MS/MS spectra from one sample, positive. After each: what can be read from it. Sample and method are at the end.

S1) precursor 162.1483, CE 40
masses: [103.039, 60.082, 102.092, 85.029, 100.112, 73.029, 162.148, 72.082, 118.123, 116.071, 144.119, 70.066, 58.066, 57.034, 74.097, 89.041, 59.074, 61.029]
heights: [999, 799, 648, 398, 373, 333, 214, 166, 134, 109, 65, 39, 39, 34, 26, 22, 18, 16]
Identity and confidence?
Ion formula probably C8H20NO2+. This spectrum alone may not be enough to confirm it. Confidence 0.80. The spectrum may be mixed. RT = 36 s.
Candidates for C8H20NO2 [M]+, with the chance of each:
  CCCOC(O)C[N+](C)(C)C (in silico), p=0.10
  CC(C)OC(O)C[N+](C)(C)C (in silico), p=0.05
  2,4-dihydroxypentyl(trimethyl)azanium, CC(O)CC(O)C[N+](C)(C)C, p=0.03
  other, p=0.82
Peaks:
  162.148: precursor
  118.123: C6H16NO+ (C2H4O lost)
  102.092: C5H12NO+ (C3H8O lost)
  100.112: C6H14N+ (C2H6O2 lost)
  73.029: C3H5O2+ (C5H15N lost)
  72.082: C4H10N+ (C4H10O2 lost)
  60.082: C3H10N+

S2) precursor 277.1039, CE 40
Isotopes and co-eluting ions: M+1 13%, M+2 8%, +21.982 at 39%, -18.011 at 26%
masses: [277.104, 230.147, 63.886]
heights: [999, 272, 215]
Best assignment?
Composition C10H22KO6+; not identified further. Another ion of the same compound would help confirm this. RT = 36 s

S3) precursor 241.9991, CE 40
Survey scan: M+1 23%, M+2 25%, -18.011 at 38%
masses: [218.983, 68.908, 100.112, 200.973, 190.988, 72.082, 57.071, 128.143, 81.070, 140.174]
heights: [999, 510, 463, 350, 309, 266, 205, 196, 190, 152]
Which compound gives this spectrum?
No confident match or formula. RT = 42 s

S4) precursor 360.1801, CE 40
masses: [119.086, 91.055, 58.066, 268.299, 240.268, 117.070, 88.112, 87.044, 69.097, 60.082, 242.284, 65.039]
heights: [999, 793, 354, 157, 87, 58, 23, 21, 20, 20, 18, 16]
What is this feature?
Ion formula probably C20H26NO5+. Confidence 0.62. The spectrum may be mixed. RT = 46 s.
Peaks:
  119.086: C9H11+
  117.070: C9H9+
  91.055: C7H7+

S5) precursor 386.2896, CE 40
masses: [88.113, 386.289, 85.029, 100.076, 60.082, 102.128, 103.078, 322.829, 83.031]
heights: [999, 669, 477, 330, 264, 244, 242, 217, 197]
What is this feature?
Ion formula probably C21H40NO5+. Confidence 0.65. The spectrum may be mixed. RT = 47 s.
Peaks:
  386.289: precursor
  102.128: C6H16N+
  100.076: C5H10NO+
  88.113: C5H14N+
  85.029: C4H5O2+
  60.082: C3H10N+

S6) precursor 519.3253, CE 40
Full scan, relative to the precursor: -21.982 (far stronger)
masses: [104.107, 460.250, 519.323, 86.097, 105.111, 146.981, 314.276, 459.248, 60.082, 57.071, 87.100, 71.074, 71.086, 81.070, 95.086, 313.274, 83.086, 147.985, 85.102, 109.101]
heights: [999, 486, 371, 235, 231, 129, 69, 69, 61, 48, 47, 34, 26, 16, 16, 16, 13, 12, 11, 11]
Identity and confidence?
Tentatively the lipid LPC 16:0 (C24H50NO7P, [M+Na]+). What was isolated is the M+1 isotope of that ion. Confidence 0.68. RT = 74 s

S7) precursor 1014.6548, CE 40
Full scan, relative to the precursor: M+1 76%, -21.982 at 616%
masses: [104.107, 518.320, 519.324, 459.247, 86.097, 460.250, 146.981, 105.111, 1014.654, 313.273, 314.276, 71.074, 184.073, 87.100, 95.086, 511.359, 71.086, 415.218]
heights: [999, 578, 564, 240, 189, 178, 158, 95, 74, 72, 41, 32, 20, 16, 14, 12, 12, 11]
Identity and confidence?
Composition C48H100N2NaO14P2+; not identified further. What was isolated is the M+1 isotope of that ion. Confidence 0.97. RT = 76 s

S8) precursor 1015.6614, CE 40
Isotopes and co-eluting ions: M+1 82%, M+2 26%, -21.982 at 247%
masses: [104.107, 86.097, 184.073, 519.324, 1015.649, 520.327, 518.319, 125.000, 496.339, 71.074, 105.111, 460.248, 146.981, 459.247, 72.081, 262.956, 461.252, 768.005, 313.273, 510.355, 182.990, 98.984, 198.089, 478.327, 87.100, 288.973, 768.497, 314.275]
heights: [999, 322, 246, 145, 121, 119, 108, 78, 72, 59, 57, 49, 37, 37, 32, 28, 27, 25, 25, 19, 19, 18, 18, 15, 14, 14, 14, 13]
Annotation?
Ion formula probably C48H100N2NaO14P2+. What was isolated is the M+2 isotope of that ion. Confidence 0.87. RT = 77 s

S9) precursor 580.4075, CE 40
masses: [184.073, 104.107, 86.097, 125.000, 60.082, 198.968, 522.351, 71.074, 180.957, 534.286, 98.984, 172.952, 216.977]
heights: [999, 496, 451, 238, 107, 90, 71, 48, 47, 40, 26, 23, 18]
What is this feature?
Ion formula probably C28H59N3O7P+. Confidence 0.74. The spectrum may be mixed. RT = 80 s.
Peaks:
  125.000: C2H6O4P+
  104.107: C5H14NO+
  86.097: C5H12N+
  60.082: C3H10N+

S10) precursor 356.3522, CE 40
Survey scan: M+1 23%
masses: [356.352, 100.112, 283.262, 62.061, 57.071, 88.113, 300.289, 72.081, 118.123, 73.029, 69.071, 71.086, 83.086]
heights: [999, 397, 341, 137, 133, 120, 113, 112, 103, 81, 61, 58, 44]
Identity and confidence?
C22H46NO2+; most likely C22H45NO2 as [M+H]+. No structure assigned. Likely class: Fatty Acyls. Confidence 0.84. RT = 93 s.
Peaks:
  356.352: precursor
  300.289: C18H38NO2+ (C4H8 lost)
  118.123: C6H16NO+
  100.112: C6H14N+
  88.113: C5H14N+
  83.086: C6H11+
  73.029: C3H5O2+
  72.081: C4H10N+
  71.086: C5H11+
  69.071: C5H9+
  62.061: C2H8NO+
  57.071: C4H9+

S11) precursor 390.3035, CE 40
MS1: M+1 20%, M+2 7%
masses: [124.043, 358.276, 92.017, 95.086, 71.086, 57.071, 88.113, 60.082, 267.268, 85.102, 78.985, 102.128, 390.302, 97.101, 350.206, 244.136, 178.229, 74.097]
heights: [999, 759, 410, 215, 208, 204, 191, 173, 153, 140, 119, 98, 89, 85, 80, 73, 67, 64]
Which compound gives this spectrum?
Fragments with one fitting formula: 102.128 C6H16N+, 97.101 C7H13+, 95.086 C7H11+, 88.113 C5H14N+, 85.102 C6H13+, 74.097 C4H12N+, 71.086 C5H11+, 60.082 C3H10N+, 57.071 C4H9+. RT = 155 s

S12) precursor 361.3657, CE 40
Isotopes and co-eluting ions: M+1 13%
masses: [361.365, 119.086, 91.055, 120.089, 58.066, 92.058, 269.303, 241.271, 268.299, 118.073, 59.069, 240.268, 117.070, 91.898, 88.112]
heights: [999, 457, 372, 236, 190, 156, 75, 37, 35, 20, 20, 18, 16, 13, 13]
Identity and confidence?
C25H46N+; most likely C25H46N as [M]+. No structure assigned. Likely class: Benzene and substituted derivatives. What was isolated is the M+1 isotope of that ion. Confidence 0.90. RT = 180 s

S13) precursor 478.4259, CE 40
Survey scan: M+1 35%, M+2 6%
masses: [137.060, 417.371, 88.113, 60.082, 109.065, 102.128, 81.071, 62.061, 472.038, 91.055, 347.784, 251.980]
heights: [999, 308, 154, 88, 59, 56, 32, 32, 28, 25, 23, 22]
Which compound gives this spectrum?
Ion formula probably C30H56NO3+. Confidence 0.77. RT = 219 s.
Peaks:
  137.060: C8H9O2+
  109.065: C7H9O+
  102.128: C6H16N+
  88.113: C5H14N+
  60.082: C3H10N+

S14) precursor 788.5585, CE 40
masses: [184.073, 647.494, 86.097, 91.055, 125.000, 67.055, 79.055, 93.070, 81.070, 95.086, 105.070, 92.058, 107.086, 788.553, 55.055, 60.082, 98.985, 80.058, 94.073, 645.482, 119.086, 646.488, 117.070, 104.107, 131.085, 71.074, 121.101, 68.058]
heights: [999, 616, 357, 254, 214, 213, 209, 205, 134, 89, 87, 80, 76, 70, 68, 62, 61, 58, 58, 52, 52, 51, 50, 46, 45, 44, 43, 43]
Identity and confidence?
Ion formula probably C46H79NO7P+. Confidence 0.60. The spectrum may be mixed. RT = 284 s.
Peaks:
  788.553: precursor
  131.085: C10H11+
  125.000: C2H6O4P+
  121.101: C9H13+
  119.086: C9H11+
  117.070: C9H9+
  107.086: C8H11+
  105.070: C8H9+
  104.107: C5H14NO+
  98.985: H4O4P+
  95.086: C7H11+
  93.070: C7H9+
  91.055: C7H7+
  86.097: C5H12N+
  81.070: C6H9+
  79.055: C6H7+
  67.055: C5H7+
  60.082: C3H10N+
  55.055: C4H7+

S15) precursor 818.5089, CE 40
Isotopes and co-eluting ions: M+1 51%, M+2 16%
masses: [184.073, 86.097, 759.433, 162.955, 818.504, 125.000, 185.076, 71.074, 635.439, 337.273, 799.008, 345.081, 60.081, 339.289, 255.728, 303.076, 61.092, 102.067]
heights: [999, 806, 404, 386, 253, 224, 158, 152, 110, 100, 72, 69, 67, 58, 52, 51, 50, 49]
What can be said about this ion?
Ion formula probably C44H78KNO8P+. Another ion of the same compound would help confirm this. Confidence 0.69. RT = 297 s.
Peaks:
  818.504: precursor
  339.289: C21H39O3+
  337.273: C21H37O3+
  303.076: C11H21KO5P+
  86.097: C5H12N+
  60.081: C3H10N+

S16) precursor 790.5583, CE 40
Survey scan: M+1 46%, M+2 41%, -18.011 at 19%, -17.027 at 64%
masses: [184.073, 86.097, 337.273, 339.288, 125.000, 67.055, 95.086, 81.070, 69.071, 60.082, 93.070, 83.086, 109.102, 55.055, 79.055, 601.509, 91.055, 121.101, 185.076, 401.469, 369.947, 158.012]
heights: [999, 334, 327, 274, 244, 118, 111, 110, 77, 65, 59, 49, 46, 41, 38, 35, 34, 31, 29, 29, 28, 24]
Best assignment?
Ion formula probably C42H81NO10P+. This spectrum alone may not be enough to confirm it. Confidence 0.63. RT = 302 s.
Peaks:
  339.288: C21H39O3+
  337.273: C21H37O3+
  125.000: C2H6O4P+
  109.102: C8H13+
  95.086: C7H11+
  93.070: C7H9+
  86.097: C5H12N+
  83.086: C6H11+
  81.070: C6H9+
  69.071: C5H9+
  67.055: C5H7+
  60.082: C3H10N+
  55.055: C4H7+

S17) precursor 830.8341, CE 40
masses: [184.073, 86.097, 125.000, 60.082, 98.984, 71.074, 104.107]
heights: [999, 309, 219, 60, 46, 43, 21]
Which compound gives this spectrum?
Fragments with one fitting formula: 86.097 C5H12N+, 60.082 C3H10N+. The spectrum may be mixed. RT = 318 s

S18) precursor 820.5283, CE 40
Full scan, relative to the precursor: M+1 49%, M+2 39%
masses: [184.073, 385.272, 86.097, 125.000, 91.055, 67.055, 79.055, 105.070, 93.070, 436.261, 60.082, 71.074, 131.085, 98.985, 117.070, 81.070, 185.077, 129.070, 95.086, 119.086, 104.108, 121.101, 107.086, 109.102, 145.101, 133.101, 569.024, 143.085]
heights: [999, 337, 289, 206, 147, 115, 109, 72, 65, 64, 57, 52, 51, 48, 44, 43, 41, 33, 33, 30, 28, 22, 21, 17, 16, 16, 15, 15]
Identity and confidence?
Ion formula probably C42H79NO12P+. Confidence 0.50. RT = 330 s.
Peaks:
  436.261: C24H39NO4P+
  385.272: C18H42O6P+
  131.085: C10H11+
  125.000: C2H6O4P+
  117.070: C9H9+
  105.070: C8H9+
  98.985: H4O4P+
  93.070: C7H9+
  91.055: C7H7+
  86.097: C5H12N+
  81.070: C6H9+
  79.055: C6H7+
  67.055: C5H7+
  60.082: C3H10N+

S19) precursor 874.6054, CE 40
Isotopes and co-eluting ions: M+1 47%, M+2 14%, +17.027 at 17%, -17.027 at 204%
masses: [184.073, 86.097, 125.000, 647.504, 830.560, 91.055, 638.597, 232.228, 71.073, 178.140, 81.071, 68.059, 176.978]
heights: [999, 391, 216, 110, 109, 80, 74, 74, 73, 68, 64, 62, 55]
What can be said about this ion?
Fragments with one fitting formula: 91.055 C7H7+, 86.097 C5H12N+, 81.071 C6H9+. RT = 330 s

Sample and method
Species: Mus musculus
Mass spectrometer: Thermo Q Exactive Plus Orbitrap
This injection: treatment: transverse aortic constriction; time: 2 weeks post-surgery; genotype: Fgf21 floxed control (wild type); material: heart; method: positive ion mode, reversed phase C18; sample source: Heart
Study: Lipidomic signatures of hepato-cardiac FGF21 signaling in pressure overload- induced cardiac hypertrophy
